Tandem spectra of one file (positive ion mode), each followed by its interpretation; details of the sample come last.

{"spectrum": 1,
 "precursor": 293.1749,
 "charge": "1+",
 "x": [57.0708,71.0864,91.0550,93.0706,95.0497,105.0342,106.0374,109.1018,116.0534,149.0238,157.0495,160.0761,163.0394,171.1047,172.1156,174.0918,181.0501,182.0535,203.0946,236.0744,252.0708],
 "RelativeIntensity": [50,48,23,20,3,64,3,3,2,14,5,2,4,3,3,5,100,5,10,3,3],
 "ann": ["C4H9+","C5H11+","C7H7+","C7H9+","","C7H5O+","","","","C8H5O3+","C7H9O4+","","C9H7O3+","","","","C9H9O4+","","","",""]}
Interpretation: Tentatively 4-O-(2-ethylhexyl) 1-O-methyl benzene-1,4-dicarboxylate, CCCCC(CC)COC(=O)c1ccc(C(=O)OC)cc1 or a related isomer (C17H24O4, [M+H]+). RT 2117 s.
Possible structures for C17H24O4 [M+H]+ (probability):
4-O-(2-ethylhexyl) 1-O-methyl benzene-1,4-dicarboxylate, CCCCC(CC)COC(=O)c1ccc(C(=O)OC)cc1: 25%
1-O-methyl 4-O-octyl benzene-1,4-dicarboxylate, CCCCCCCCOC(=O)c1ccc(C(=O)OC)cc1: 18%
not listed: 57%

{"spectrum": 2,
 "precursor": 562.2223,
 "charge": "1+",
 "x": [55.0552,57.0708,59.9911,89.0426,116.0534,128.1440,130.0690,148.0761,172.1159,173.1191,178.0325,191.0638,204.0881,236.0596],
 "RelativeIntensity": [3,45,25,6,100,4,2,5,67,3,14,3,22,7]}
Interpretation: By mass alone: 57.0708 C4H9+. Candidate ion formulas, none certain: C27H36N3O8S+ (85% of fragment height). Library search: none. RT 2132 s.

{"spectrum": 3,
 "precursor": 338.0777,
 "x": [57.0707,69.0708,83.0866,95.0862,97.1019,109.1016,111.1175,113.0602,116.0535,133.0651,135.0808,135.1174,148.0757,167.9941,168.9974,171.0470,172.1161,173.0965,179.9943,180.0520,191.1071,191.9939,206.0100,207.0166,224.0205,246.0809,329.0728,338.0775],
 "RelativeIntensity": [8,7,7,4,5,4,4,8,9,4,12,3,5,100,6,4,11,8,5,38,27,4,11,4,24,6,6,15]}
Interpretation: By mass alone: 113.0602 C6H9O2+, 97.1019 C7H13+, 69.0708 C5H9+, 57.0707 C4H9+. Formula: undetermined. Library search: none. RT 2104 s.

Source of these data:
Source given for the study: environmental samples
Sample metadata: material: fracking fluid; method: hydroxyl derivatization
Title: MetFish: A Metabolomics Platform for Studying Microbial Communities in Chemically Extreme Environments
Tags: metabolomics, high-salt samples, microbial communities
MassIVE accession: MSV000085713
